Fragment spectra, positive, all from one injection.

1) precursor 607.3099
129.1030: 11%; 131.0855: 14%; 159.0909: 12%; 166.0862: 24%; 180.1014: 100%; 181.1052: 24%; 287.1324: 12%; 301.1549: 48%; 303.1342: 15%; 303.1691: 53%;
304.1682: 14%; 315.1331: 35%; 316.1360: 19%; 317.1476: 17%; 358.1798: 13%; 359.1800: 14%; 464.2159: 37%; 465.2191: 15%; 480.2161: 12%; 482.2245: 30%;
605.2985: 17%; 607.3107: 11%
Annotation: C33H43N4O7+; most likely C33H42N4O7 as [M+H]+. No structure assigned. Class: Tetrapyrroles and derivatives. A better scan would help confirm this. Confidence 0.78. Retention 5.5 min.
Fragment ions: m/z 129.1030 C6H13N2O+; m/z 131.0855 C10H11+; m/z 159.0909 C10H11N2+; m/z 166.0862 C9H12NO2+; m/z 180.1014 C10H14NO2+; m/z 301.1549 C17H21N2O3+; m/z 303.1342 C16H19N2O4+; m/z 359.1800 C16H27N2O7+; m/z 464.2159 C26H30N3O5+; m/z 482.2245 C26H32N3O6+; m/z 607.3107 precursor

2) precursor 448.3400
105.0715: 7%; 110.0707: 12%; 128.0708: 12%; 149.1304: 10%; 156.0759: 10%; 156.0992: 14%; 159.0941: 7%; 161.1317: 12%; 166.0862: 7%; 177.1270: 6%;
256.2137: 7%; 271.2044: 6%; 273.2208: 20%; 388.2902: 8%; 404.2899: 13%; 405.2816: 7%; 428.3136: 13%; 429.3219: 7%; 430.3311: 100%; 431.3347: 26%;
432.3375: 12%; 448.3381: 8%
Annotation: Ion formula probably C27H46NO4+. Class: Steroids and steroid derivatives. Confidence 0.61. Retention 5.6 min.
Fragment ions: m/z 105.0715 C8H9+; m/z 128.0708 C6H10NO2+; m/z 161.1317 C12H17+; m/z 166.0862 C9H12NO2+; m/z 177.1270 C12H17O+; m/z 271.2044 C19H27O+; m/z 273.2208 C19H29O+; m/z 430.3311 C27H44NO3+ loss of H2O; m/z 448.3381 precursor

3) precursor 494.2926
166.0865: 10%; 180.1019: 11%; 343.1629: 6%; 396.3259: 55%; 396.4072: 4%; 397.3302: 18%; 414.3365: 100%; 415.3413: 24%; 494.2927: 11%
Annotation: C27H44NO5S+; most likely C27H43NO5S as [M+H]+. No structure assigned. Confidence 0.77. Retention 5.6 min.
Fragment ions: m/z 166.0865 C9H12NO2+; m/z 180.1019 C10H14NO2+; m/z 396.3259 C27H42NO+ loss of H2O4S; m/z 414.3365 C27H44NO2+ loss of SO3; m/z 494.2927 precursor

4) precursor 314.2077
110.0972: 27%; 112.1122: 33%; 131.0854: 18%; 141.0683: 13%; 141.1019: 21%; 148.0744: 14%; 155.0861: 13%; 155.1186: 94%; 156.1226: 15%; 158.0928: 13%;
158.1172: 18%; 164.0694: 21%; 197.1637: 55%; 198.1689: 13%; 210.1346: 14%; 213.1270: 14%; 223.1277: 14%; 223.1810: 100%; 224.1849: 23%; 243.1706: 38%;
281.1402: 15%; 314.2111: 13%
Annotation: Ion formula probably C15H28N3O4+. The call may need more than this one scan. Confidence 0.58. Retention 5.6 min.
Fragment ions: m/z 110.0972 C7H12N+; m/z 112.1122 C7H14N+; m/z 131.0854 C10H11+; m/z 141.0683 C11H9+; m/z 141.1019 C7H13N2O+; m/z 148.0744 C9H10NO+; m/z 155.0861 C12H11+; m/z 155.1186 C8H15N2O+; m/z 158.0928 C6H12N3O2+; m/z 158.1172 C8H16NO2+; m/z 164.0694 C9H10NO2+; m/z 197.1637 C11H21N2O+; m/z 223.1810 C13H23N2O+ loss of C2H5NO3; m/z 243.1706 C12H23N2O3+ loss of C3H5NO; m/z 314.2111 precursor
Chance of each structure for C15H27N3O4 [M+H]+: 18% Val-Val-Pro, CC(C)C(N)C(=O)NC(C(=O)N1CCCC1C(=O)O)C(C)C; 82% something else

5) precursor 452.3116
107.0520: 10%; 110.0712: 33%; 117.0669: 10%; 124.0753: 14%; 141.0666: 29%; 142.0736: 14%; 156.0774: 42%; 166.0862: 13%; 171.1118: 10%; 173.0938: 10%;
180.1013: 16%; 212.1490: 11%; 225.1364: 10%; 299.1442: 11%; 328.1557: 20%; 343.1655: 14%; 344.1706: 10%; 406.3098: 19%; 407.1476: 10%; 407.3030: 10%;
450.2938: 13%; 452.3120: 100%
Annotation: C24H42N3O5+; most likely C24H41N3O5 as [M+H]+. No structure assigned. A better scan would help confirm this. Confidence 0.73. Retention 5.7 min.
Fragment ions: m/z 110.0712 C5H8N3+; m/z 117.0669 C4H9N2O2+; m/z 124.0753 C7H10NO+; m/z 141.0666 C6H9N2O2+; m/z 156.0774 C6H10N3O2+; m/z 166.0862 C9H12NO2+; m/z 171.1118 C8H15N2O2+; m/z 173.0938 C7H13N2O3+; m/z 180.1013 C10H14NO2+; m/z 406.3098 C23H40N3O3+ loss of CH2O2; m/z 452.3120 precursor

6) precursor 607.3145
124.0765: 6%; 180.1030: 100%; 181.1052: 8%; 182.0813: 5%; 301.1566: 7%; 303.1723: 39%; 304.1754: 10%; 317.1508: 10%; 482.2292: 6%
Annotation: C33H43N4O7+; most likely C33H42N4O7 as [M+H]+. No structure assigned. Class: Tetrapyrroles and derivatives. Confidence 0.88. Retention 5.7 min.
Fragment ions: m/z 124.0765 C7H10NO+; m/z 180.1030 C10H14NO2+; m/z 182.0813 C9H12NO3+

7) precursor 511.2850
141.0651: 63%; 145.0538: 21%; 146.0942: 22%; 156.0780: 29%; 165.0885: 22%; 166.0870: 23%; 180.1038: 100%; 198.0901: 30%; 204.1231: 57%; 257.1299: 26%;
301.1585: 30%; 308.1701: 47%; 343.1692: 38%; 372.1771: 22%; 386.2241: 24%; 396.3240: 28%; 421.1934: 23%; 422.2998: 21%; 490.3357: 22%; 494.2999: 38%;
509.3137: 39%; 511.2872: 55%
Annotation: Ion formula probably C26H43N2O6S+. A better scan would help confirm this. Confidence 0.72. Retention 5.8 min.
Fragment ions: m/z 141.0651 C6H9N2O2+; m/z 165.0885 C5H13N2O4+; m/z 166.0870 C9H12NO2+; m/z 198.0901 C13H12NO+; m/z 204.1231 C9H18NO4+; m/z 308.1701 C17H26NO2S+; m/z 343.1692 C16H27N2O4S+; m/z 511.2872 precursor
Chance of each structure for C26H42N2O6S [M+H]+: 25% Leukotriene d4 methyl ester, CCCCCC=CCC=CC=CC=CC(SCC(N)C(=O)NCC(=O)O)C(O)CCCC(=O)OC; 75% something else

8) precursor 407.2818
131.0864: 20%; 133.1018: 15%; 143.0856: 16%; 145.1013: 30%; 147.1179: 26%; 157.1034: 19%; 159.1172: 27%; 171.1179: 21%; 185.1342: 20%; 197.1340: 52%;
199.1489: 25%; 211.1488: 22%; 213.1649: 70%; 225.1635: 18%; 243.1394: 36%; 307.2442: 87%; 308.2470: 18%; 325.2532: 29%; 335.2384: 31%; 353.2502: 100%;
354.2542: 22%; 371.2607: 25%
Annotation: Ion formula C24H39O5+; adduct and structure open. A better scan would help confirm this. Confidence 0.92. Retention 5.8 min.
Fragment ions: m/z 131.0864 C10H11+; m/z 133.1018 C10H13+; m/z 143.0856 C11H11+; m/z 145.1013 C11H13+; m/z 147.1179 C11H15+; m/z 159.1172 C12H15+; m/z 171.1179 C13H15+; m/z 185.1342 C14H17+; m/z 197.1340 C15H17+; m/z 199.1489 C15H19+; m/z 211.1488 C16H19+; m/z 213.1649 C16H21+; m/z 325.2532 C23H33O+ loss of CH6O4; m/z 335.2384 C24H31O+ loss of H8O4; m/z 353.2502 C24H33O2+ loss of 3 H2O; m/z 371.2607 C24H35O3+ loss of 2 H2O
Chance of each structure for C24H38O5 [M+H]+: 16% 3-alpha-7-beta-12-keto, CC(CCC(=O)O)C1CCC2C3C(O)CC4CC(O)CCC4(C)C3CC(=O)C12C; 3% 3beta,7alpha,12alpha-Trihydroxychol-5-en-24-oic Acid, CC(CCC(=O)O)C1CCC2C3C(O)C=C4CC(O)CCC4(C)C3CC(O)C12C; 3% 7-Ketodeoxycholic acid, CC(CCC(=O)O)C1CCC2C3C(=O)CC4CC(O)CCC4(C)C3CC(O)C12C; 78% something else

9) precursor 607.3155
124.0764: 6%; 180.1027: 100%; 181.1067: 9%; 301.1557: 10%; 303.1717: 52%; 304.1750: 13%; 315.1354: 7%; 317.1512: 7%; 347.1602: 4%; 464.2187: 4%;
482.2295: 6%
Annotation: C33H43N4O7+; most likely C33H42N4O7 as [M+H]+. No structure assigned. Class: Tetrapyrroles and derivatives. Confidence 0.87. Retention 5.8 min.
Fragment ions: m/z 124.0764 C7H10NO+; m/z 180.1027 C10H14NO2+

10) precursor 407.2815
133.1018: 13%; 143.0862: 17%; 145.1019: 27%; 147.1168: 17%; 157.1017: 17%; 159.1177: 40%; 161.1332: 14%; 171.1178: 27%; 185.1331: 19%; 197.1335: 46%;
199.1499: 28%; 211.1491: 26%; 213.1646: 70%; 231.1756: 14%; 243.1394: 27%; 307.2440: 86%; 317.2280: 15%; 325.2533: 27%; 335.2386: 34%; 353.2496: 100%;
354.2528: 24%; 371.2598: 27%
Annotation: [M+H]+ of C24H38O5; best candidate, uncertain: 3-alpha-7-beta-12-keto, CC(CCC(=O)O)C1CCC2C3C(O)CC4CC(O)CCC4(C)C3CC(=O)C12C. A better scan would help confirm this. Confidence 0.63. Retention 5.8 min.
Fragment ions: m/z 133.1018 C10H13+; m/z 143.0862 C11H11+; m/z 145.1019 C11H13+; m/z 147.1168 C11H15+; m/z 157.1017 C12H13+; m/z 159.1177 C12H15+; m/z 161.1332 C12H17+; m/z 171.1178 C13H15+; m/z 185.1331 C14H17+; m/z 197.1335 C15H17+; m/z 199.1499 C15H19+; m/z 211.1491 C16H19+; m/z 213.1646 C16H21+; m/z 231.1756 C16H23O+; m/z 307.2440 C23H31+; m/z 317.2280 C24H29+ loss of H10O5; m/z 325.2533 C23H33O+ loss of CH6O4; m/z 335.2386 C24H31O+ loss of H8O4; m/z 353.2496 C24H33O2+ loss of 3 H2O; m/z 371.2598 C24H35O3+ loss of 2 H2O
Chance of each structure for C24H38O5 [M+H]+: 63% 3-alpha-7-beta-12-keto, CC(CCC(=O)O)C1CCC2C3C(O)CC4CC(O)CCC4(C)C3CC(=O)C12C; 5% 3alpha,12beta-Dihydroxy-11-oxo-5beta-cholan-24-oic Acid, CC(CCC(=O)O)C1CCC2C3CCC4CC(O)CCC4(C)C3C(=O)C(O)C12C; 3% CC(CCC(=O)O)C1CC(=O)C2C3CCC4CC(O)CCC4(C)C3CC(O)C12C; 29% something else

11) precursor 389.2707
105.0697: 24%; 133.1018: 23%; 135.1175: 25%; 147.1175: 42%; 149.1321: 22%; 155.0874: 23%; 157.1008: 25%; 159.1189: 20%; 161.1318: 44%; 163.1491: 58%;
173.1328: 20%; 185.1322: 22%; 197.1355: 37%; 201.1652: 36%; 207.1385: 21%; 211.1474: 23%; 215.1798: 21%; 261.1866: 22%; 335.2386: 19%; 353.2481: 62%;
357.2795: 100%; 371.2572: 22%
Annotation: Ion formula probably C24H37O4+. Confidence 0.80. Retention 5.8 min.
Fragment ions: m/z 105.0697 C8H9+; m/z 133.1018 C10H13+; m/z 135.1175 C10H15+; m/z 147.1175 C11H15+; m/z 149.1321 C11H17+; m/z 157.1008 C12H13+; m/z 161.1318 C12H17+; m/z 163.1491 C12H19+; m/z 173.1328 C13H17+; m/z 185.1322 C14H17+; m/z 201.1652 C15H21+; m/z 207.1385 C13H19O2+; m/z 211.1474 C16H19+; m/z 215.1798 C16H23+; m/z 261.1866 C17H25O2+; m/z 335.2386 C24H31O+ loss of 3 H2O; m/z 353.2481 C24H33O2+ loss of 2 H2O; m/z 371.2572 C24H35O3+ loss of H2O

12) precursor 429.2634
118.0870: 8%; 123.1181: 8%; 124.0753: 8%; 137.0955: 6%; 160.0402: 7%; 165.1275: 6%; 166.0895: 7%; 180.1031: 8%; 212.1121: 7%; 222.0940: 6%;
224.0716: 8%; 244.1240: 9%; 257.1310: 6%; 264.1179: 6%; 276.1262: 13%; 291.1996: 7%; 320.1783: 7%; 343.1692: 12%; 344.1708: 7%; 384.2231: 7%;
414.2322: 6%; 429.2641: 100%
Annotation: Ion formula probably C24H38NaO5+. This ion alone may not settle the call. Retention 5.8 min.

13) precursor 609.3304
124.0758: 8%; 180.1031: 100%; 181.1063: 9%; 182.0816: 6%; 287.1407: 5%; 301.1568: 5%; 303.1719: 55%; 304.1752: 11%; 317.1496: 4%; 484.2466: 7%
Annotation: C33H45N4O7+; most likely C33H44N4O7 as [M+H]+. No structure assigned. Class: Tetrapyrroles and derivatives. A better scan would help confirm this. Confidence 0.81. Retention 5.9 min.
Fragment ions: m/z 124.0758 C7H10NO+; m/z 180.1031 C10H14NO2+; m/z 182.0816 C9H12NO3+; m/z 317.1496 C17H21N2O4+
Chance of each structure for C33H44N4O7 [M+H]+: 22% CCC1=C(C)C(Cc2[nH]c(Cc3[nH]c(CC4NC(=O)C(C)=C4CCO)c(C)c3CCC(=O)O)c(CCC(=O)O)c2C)NC1=O; 3% CC=C1C(=O)NC(Cc2[nH]c(Cc3[nH]c(=CC4NC(=O)C(C)C4CC)c(=CO)c3CCC(=O)O)c(CCC(=O)O)c2C)C1C; 3% CCC1C(=O)NC(Cc2[nH]c(Cc3[nH]c(C=C4NC(=O)C(C)C4CC)c(C)c3CCC(=O)O)c(CCC(=O)O)c2C)C1=CO; 72% something else

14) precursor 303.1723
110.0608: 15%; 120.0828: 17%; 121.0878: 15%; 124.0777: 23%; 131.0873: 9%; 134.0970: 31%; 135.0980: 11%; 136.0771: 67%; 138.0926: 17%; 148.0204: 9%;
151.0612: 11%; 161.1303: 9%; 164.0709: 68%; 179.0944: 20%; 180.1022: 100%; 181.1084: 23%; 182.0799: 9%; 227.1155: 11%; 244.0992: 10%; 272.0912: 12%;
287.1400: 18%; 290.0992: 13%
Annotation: Ion formula probably C17H23N2O3+. A better scan would help confirm this. Confidence 0.63. Retention 5.9 min.
Fragment ions: m/z 110.0608 C6H8NO+; m/z 131.0873 C10H11+; m/z 134.0970 C9H12N+; m/z 136.0771 C8H10NO+; m/z 138.0926 C8H12NO+; m/z 161.1303 C7H17N2O2+; m/z 164.0709 C9H10NO2+; m/z 180.1022 C10H14NO2+; m/z 182.0799 C9H12NO3+; m/z 227.1155 C14H15N2O+ loss of C3H8O2; m/z 244.0992 C14H14NO3+ loss of C3H9N; m/z 287.1400 C16H19N2O3+ loss of CH4

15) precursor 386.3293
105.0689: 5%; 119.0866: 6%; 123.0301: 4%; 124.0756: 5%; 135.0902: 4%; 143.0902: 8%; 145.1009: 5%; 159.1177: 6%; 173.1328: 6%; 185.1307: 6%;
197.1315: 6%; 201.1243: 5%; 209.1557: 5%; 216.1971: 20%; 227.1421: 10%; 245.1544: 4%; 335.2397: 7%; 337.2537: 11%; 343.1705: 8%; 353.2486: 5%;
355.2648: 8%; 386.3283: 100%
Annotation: Ion formula probably C22H44NO4+. A better scan would help confirm this. Retention 6.0 min.

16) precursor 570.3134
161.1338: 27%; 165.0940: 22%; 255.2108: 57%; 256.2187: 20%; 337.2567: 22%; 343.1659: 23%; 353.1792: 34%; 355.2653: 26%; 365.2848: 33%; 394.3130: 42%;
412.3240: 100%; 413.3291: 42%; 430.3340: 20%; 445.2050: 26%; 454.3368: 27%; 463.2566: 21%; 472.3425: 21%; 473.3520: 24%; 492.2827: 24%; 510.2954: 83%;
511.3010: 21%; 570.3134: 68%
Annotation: C29H48NO8S+; most likely C29H47NO8S as [M+H]+. No structure assigned. A better scan would help confirm this. Confidence 0.78. Retention 6.0 min.
Fragment ions: m/z 161.1338 C12H17+; m/z 165.0940 C7H17O2S+; m/z 255.2108 C19H27+; m/z 353.1792 C19H29O4S+; m/z 454.3368 C26H48NO3S+; m/z 472.3425 C29H46NO4+ loss of H2O4S; m/z 492.2827 C27H42NO5S+ loss of C2H6O3; m/z 570.3134 precursor

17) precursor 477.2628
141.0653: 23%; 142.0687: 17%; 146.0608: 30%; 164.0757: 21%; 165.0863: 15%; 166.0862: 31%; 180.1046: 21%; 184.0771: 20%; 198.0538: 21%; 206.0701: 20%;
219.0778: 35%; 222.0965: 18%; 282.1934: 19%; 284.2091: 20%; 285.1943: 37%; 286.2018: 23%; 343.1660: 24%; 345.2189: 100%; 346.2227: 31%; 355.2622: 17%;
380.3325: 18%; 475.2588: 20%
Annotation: Ion formula probably C25H37N2O7+. A better scan would help confirm this. Confidence 0.56. Retention 6.0 min.
Fragment ions: m/z 141.0653 C6H9N2O2+; m/z 146.0608 C9H8NO+; m/z 165.0863 C5H13N2O4+; m/z 166.0862 C9H12NO2+; m/z 184.0771 C12H10NO+; m/z 198.0538 C12H8NO2+; m/z 222.0965 C8H16NO6+; m/z 285.1943 C18H25N2O+; m/z 286.2018 C15H28NO4+; m/z 345.2189 C20H29N2O3+

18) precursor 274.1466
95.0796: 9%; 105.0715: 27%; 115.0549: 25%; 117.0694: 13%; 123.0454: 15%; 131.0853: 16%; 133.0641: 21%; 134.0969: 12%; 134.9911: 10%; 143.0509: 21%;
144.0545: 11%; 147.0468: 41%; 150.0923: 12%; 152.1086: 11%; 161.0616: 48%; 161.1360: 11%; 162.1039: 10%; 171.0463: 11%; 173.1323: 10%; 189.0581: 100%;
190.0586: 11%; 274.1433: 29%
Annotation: Ion formula probably C16H20NO3+. Retention 6.1 min.

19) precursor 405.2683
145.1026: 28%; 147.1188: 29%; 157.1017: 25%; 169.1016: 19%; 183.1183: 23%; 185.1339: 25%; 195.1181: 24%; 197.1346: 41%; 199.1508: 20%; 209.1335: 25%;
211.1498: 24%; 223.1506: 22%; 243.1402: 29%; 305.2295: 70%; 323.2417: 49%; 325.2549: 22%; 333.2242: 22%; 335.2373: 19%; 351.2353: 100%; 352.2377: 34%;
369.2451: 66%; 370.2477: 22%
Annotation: Likely 3a-7,12-diketo-cholanic-acid, CC(CCC(=O)O)C1CCC2C3C(=O)CC4CC(O)CCC4(C)C3CC(=O)C12C or a close isomer (C24H36O5, [M+H]+). Class: Steroids and steroid derivatives. Confidence 0.80. Retention 6.2 min.
Fragment ions: m/z 145.1026 C11H13+; m/z 157.1017 C12H13+; m/z 169.1016 C13H13+; m/z 183.1183 C14H15+; m/z 185.1339 C14H17+; m/z 195.1181 C15H15+; m/z 197.1346 C15H17+; m/z 209.1335 C16H17+; m/z 211.1498 C16H19+; m/z 243.1402 C16H19O2+; m/z 325.2549 C23H33O+ loss of CH4O4; m/z 333.2242 C24H29O+ loss of H8O4; m/z 351.2353 C24H31O2+ loss of 3 H2O; m/z 369.2451 C24H33O3+ loss of 2 H2O
Chance of each structure for C24H36O5 [M+H]+: 43% 3a-7,12-diketo-cholanic-acid, CC(CCC(=O)O)C1CCC2C3C(=O)CC4CC(O)CCC4(C)C3CC(=O)C12C; 5% CC(CCC(=O)O)C1CC(=O)C2=C3CCC4CC(O)CCC4(C)C3CC(O)C21C; 5% CC12CCC(O)CC1CC(=O)C1(C)C2CC(=O)C2(C)C(CCCC(=O)O)CCC21; 4% 3alpha-Hydroxy-11,12-dioxo-5beta-cholan-24-oic Acid, CC(CCC(=O)O)C1CCC2C3CCC4CC(O)CCC4(C)C3C(=O)C(=O)C12C; 3% 2beta,3beta-Dihydroxy-6-oxo-5alpha-chol-7-en-24-oic acid, CC(CCC(=O)O)C1CCC2C3=CC(=O)C4CC(O)C(O)CC4(C)C3CCC21C; 40% something else

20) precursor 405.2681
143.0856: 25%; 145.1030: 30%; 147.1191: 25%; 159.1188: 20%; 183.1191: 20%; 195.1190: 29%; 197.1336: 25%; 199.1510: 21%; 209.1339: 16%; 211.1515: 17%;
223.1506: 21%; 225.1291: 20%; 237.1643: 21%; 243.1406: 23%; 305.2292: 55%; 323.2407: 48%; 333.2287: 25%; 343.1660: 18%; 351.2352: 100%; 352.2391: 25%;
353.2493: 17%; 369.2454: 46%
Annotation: Likely 3a-7,12-diketo-cholanic-acid, CC(CCC(=O)O)C1CCC2C3C(=O)CC4CC(O)CCC4(C)C3CC(=O)C12C or a close isomer (C24H36O5, [M+H]+). Class: Steroids and steroid derivatives. Confidence 0.81. Retention 6.2 min.
Fragment ions: m/z 143.0856 C11H11+; m/z 145.1030 C11H13+; m/z 195.1190 C15H15+; m/z 197.1336 C15H17+; m/z 209.1339 C16H17+; m/z 243.1406 C16H19O2+; m/z 323.2407 C23H31O+ loss of CH6O4; m/z 351.2352 C24H31O2+ loss of 3 H2O; m/z 369.2454 C24H33O3+ loss of 2 H2O
Chance of each structure for C24H36O5 [M+H]+: 44% 3a-7,12-diketo-cholanic-acid, CC(CCC(=O)O)C1CCC2C3C(=O)CC4CC(O)CCC4(C)C3CC(=O)C12C; 5% CC(CCC(=O)O)C1CC(=O)C2=C3CCC4CC(O)CCC4(C)C3CC(O)C21C; 5% CC12CCC(O)CC1CC(=O)C1(C)C2CC(=O)C2(C)C(CCCC(=O)O)CCC21; 4% 3alpha-Hydroxy-11,12-dioxo-5beta-cholan-24-oic Acid, CC(CCC(=O)O)C1CCC2C3CCC4CC(O)CCC4(C)C3C(=O)C(=O)C12C; 3% 2beta,3beta-Dihydroxy-6-oxo-5alpha-chol-7-en-24-oic acid, CC(CCC(=O)O)C1CCC2C3=CC(=O)C4CC(O)C(O)CC4(C)C3CCC21C; 39% something else

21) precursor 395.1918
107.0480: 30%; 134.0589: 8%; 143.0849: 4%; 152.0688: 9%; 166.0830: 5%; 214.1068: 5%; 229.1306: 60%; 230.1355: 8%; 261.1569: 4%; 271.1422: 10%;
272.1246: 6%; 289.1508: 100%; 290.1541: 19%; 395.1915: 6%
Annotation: C23H27N2O4+; most likely C23H26N2O4 as [M+H]+. No structure assigned. Retention 6.7 min.

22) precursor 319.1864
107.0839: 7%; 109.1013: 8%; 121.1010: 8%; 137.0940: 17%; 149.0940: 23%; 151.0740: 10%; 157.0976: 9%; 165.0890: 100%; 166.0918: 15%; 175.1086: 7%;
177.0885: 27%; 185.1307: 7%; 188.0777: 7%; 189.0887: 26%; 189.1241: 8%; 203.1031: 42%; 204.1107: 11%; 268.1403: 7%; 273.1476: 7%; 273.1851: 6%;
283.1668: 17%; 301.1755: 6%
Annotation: C19H27O4+; most likely C19H26O4 as [M+H]+. No structure assigned. Much of the strong signal is not assigned to this ion. Retention 7.0 min.

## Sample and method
The study covers: Homo sapiens, Rattus norvegicus
Mass spectrometer: maXis
Preparation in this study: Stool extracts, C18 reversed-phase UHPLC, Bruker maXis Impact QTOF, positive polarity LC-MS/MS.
Material: stool
Method: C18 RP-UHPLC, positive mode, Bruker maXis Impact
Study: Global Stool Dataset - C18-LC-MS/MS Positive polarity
Keywords: Stool
